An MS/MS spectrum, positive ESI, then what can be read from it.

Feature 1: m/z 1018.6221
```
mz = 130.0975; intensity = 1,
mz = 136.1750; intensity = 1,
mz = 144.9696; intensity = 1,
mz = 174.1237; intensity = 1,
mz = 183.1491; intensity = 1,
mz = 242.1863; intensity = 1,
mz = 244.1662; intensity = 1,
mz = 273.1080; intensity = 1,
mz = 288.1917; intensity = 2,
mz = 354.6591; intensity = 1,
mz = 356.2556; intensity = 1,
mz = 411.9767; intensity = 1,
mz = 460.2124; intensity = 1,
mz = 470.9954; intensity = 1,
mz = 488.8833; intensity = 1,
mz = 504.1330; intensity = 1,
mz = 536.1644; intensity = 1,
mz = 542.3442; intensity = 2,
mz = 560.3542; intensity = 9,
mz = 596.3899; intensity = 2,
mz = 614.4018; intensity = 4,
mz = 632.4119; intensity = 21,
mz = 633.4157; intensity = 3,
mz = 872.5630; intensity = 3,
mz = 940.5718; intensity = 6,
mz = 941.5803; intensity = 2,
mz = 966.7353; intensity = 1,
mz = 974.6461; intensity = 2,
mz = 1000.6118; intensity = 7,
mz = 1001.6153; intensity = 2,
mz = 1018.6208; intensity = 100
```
Mass differences fit H2O to 1000.6118, C6H10O4 to 872.5630. Low-mass fragments fit 130.0975 C5H12N3O+. No confident formula. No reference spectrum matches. tR 279 s.

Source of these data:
Sample origin: Streptomyces sp.
MS platform: Q Exactive
Material: culture extract
Time: 14 days
Medium: ISP-2 agar
Extract: methanol
Method: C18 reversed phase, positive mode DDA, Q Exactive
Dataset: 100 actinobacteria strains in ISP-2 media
